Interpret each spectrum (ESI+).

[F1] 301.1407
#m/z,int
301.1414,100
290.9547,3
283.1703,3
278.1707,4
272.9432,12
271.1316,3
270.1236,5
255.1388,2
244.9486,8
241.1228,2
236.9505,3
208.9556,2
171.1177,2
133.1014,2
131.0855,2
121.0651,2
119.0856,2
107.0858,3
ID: Fragments with one fitting formula: 171.1177 C13H15+, 133.1014 C10H13+, 131.0855 C10H11+, 121.0651 C8H9O+, 119.0856 C9H11+, 107.0858 C8H11+. Observed at 405 s.

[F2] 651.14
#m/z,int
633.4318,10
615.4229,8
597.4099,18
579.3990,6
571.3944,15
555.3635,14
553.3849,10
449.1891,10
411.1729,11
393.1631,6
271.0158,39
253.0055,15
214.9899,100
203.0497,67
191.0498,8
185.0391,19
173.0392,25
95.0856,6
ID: Fragments with one fitting formula: 95.0856 C7H11+. Observed at 565 s.

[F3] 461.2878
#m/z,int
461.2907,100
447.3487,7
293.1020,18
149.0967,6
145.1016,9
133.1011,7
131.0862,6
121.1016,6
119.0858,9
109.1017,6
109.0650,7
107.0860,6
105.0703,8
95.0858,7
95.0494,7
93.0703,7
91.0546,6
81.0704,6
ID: Fragments with one fitting formula: 145.1016 C11H13+, 133.1011 C10H13+, 119.0858 C9H11+, 109.0650 C7H9O+, 105.0703 C8H9+, 95.0858 C7H11+, 95.0494 C6H7O+, 93.0703 C7H9+. Observed at 568 s.

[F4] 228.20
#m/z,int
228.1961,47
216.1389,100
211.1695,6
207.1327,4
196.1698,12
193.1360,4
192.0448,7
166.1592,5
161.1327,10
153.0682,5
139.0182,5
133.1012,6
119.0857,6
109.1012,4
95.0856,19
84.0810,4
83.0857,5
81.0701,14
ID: No annotation. Observed at 512 s.

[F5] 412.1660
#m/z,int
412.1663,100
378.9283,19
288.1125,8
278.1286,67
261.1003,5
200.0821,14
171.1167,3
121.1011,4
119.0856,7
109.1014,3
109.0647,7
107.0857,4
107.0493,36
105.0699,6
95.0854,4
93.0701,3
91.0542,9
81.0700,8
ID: Fragments with one fitting formula: 121.1011 C9H13+, 119.0856 C9H11+, 107.0857 C8H11+, 107.0493 C7H7O+, 105.0699 C8H9+, 95.0854 C7H11+, 91.0542 C7H7+, 81.0700 C6H9+. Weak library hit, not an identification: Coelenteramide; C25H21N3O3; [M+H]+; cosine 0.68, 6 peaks. Observed at 477 s.

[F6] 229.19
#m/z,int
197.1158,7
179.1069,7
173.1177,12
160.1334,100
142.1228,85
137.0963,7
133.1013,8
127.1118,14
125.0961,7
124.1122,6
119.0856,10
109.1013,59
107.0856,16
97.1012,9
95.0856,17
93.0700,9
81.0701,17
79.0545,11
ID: Fragments with one fitting formula: 160.1334 C8H18NO2+, 142.1228 C8H16NO+, 127.1118 C8H15O+, 124.1122 C8H14N+, 109.1013 C8H13+, 97.1012 C7H13+, 95.0856 C7H11+, 81.0701 C6H9+. Observed at 398 s.

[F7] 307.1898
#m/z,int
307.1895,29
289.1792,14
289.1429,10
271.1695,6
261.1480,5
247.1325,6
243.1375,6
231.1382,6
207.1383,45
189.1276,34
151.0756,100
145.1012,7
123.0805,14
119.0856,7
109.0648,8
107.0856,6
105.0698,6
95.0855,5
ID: Fragments with one fitting formula: 145.1012 C11H13+, 123.0805 C8H11O+, 119.0856 C9H11+, 109.0648 C7H9O+, 107.0856 C8H11+, 105.0698 C8H9+, 95.0855 C7H11+. Observed at 399 s.

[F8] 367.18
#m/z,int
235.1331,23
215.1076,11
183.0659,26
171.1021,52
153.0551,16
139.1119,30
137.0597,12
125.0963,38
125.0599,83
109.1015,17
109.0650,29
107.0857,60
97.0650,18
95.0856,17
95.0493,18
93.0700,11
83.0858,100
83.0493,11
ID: Fragments with one fitting formula: 171.1021 C9H15O3+, 139.1119 C9H15O+, 125.0963 C8H13O+, 125.0599 C7H9O2+, 109.0650 C7H9O+, 107.0857 C8H11+, 95.0493 C6H7O+, 83.0858 C6H11+. Observed at 465 s.

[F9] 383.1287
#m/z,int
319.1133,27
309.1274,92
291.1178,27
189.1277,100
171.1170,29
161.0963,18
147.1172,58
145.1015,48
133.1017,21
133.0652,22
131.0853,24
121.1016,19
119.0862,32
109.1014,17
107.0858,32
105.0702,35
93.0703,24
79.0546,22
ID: Fragments with one fitting formula: 171.1170 C13H15+, 147.1172 C11H15+, 145.1015 C11H13+, 131.0853 C10H11+, 119.0862 C9H11+, 107.0858 C8H11+, 105.0702 C8H9+, 93.0703 C7H9+. Observed at 434 s.

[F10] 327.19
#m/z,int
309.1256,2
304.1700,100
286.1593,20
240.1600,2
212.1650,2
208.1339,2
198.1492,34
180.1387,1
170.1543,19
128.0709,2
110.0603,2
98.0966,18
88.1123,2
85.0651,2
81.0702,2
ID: Fragments with one fitting formula: 170.1543 C10H20NO+, 98.0966 C6H12N+. Observed at 441 s.

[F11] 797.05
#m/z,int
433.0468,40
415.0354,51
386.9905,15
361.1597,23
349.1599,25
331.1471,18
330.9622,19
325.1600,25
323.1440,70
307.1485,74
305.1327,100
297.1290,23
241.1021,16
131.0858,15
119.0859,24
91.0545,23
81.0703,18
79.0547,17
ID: Fragments with one fitting formula: 131.0858 C10H11+, 119.0859 C9H11+, 91.0545 C7H7+, 81.0703 C6H9+, 79.0547 C6H7+. Often a marker: 91.0545 (benzyl or tropylium); isomers are possible. Observed at 456 s.

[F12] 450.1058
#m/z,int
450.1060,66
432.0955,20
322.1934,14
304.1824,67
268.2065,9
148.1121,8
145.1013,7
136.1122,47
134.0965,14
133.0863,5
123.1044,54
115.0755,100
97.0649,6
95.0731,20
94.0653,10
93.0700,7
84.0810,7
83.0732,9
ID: Fragments with one fitting formula: 148.1121 C10H14N+, 145.1013 C11H13+, 136.1122 C9H14N+, 134.0965 C9H12N+, 115.0755 C6H11O2+, 94.0653 C6H8N+, 93.0700 C7H9+, 84.0810 C5H10N+. Observed at 507 s.

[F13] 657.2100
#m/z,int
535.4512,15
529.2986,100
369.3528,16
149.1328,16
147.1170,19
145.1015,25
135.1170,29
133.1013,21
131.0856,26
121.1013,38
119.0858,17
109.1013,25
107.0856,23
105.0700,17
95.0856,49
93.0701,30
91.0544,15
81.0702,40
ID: Fragments with one fitting formula: 145.1015 C11H13+, 135.1170 C10H15+, 131.0856 C10H11+, 121.1013 C9H13+, 109.1013 C8H13+, 95.0856 C7H11+, 93.0701 C7H9+, 81.0702 C6H9+. Observed at 570 s.

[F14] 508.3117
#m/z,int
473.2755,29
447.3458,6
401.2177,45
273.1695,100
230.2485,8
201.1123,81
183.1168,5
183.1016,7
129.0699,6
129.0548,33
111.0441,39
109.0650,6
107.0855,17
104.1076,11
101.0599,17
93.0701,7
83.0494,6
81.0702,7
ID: Fragments with one fitting formula: 129.0699 C10H9+, 129.0548 C6H9O3+, 111.0441 C6H7O2+, 107.0855 C8H11+, 104.1076 C5H14NO+, 101.0599 C5H9O2+, 93.0701 C7H9+, 81.0702 C6H9+. Observed at 525 s.

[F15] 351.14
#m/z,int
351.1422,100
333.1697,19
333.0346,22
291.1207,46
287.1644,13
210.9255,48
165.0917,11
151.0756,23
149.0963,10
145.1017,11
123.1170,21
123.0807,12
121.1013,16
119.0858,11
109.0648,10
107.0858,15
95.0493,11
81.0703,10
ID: Fragments with one fitting formula: 145.1017 C11H13+, 123.1170 C9H15+, 123.0807 C8H11O+, 121.1013 C9H13+, 119.0858 C9H11+, 107.0858 C8H11+, 95.0493 C6H7O+, 81.0703 C6H9+. Observed at 413 s.

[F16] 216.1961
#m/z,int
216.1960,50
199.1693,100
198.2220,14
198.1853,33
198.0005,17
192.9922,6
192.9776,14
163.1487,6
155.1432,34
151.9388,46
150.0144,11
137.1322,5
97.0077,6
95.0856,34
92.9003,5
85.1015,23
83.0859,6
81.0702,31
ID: Fragments with one fitting formula: 155.1432 C10H19O+, 85.1015 C6H13+, 83.0859 C6H11+. Observed at 509 s.

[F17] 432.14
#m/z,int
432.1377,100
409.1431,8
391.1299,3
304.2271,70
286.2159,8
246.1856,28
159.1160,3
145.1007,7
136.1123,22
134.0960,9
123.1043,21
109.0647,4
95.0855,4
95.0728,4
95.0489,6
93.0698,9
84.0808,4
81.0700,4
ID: Fragments with one fitting formula: 145.1007 C11H13+, 136.1123 C9H14N+, 134.0960 C9H12N+, 95.0855 C7H11+, 93.0698 C7H9+, 84.0808 C5H10N+, 81.0700 C6H9+. Observed at 402 s.

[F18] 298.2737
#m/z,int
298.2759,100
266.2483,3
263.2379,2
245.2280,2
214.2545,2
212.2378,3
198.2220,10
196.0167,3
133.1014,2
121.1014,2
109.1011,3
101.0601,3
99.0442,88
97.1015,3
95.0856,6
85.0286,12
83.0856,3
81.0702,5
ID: Fragments with one fitting formula: 99.0442 C5H7O2+, 95.0856 C7H11+, 85.0286 C4H5O2+, 81.0702 C6H9+. Observed at 570 s.

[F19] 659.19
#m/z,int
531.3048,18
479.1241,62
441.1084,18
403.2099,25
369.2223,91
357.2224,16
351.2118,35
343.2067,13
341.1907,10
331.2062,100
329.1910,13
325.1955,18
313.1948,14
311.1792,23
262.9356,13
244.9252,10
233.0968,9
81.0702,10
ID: Fragments with one fitting formula: 81.0702 C6H9+. Observed at 571 s.

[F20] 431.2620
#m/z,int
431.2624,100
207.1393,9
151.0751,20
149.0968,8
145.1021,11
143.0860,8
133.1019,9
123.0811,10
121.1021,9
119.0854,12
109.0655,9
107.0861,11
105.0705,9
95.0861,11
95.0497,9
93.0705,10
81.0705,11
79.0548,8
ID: Fragments with one fitting formula: 145.1021 C11H13+, 123.0811 C8H11O+, 121.1021 C9H13+, 119.0854 C9H11+, 107.0861 C8H11+, 95.0861 C7H11+, 93.0705 C7H9+, 81.0705 C6H9+. Observed at 555 s.

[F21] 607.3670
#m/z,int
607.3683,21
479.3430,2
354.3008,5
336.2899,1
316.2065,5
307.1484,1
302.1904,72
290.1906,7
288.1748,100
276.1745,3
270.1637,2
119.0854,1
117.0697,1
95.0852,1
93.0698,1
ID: Unassigned. Observed at 559 s.

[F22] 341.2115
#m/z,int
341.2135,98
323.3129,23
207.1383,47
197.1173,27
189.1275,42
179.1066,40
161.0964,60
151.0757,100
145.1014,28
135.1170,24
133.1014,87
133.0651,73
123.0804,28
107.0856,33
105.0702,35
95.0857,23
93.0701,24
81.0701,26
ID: Fragments with one fitting formula: 145.1014 C11H13+, 135.1170 C10H15+, 133.1014 C10H13+, 107.0856 C8H11+, 105.0702 C8H9+, 95.0857 C7H11+, 93.0701 C7H9+, 81.0701 C6H9+. Observed at 502 s.

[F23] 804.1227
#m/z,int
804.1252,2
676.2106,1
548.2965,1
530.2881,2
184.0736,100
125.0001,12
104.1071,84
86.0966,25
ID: Fragments with one fitting formula: 104.1071 C5H14NO+, 86.0966 C5H12N+. Often a marker: 104.1071 (choline); isomers are possible. Observed at 484 s.

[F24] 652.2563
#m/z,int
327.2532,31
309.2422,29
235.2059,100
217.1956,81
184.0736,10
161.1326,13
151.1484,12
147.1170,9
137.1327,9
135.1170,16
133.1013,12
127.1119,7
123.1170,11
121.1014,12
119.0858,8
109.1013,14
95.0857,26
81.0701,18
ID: Fragments with one fitting formula: 161.1326 C12H17+, 151.1484 C11H19+, 135.1170 C10H15+, 133.1013 C10H13+, 121.1014 C9H13+, 109.1013 C8H13+, 95.0857 C7H11+, 81.0701 C6H9+. Observed at 574 s.

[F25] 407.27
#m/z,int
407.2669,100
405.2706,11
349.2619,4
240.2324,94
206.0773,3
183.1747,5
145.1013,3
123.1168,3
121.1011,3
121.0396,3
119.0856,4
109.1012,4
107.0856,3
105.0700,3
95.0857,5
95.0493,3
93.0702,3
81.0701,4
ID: Fragments with one fitting formula: 95.0857 C7H11+. Observed at 512 s.

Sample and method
Source given for the study: Pseudonitzschia
MS platform: Q-Exactive
This injection: extract: unfiltered; setting: coastal seawater site; material: coastal seawater dissolved organic matter
Data set: Pseudonitzschia Metabolomes
Keywords: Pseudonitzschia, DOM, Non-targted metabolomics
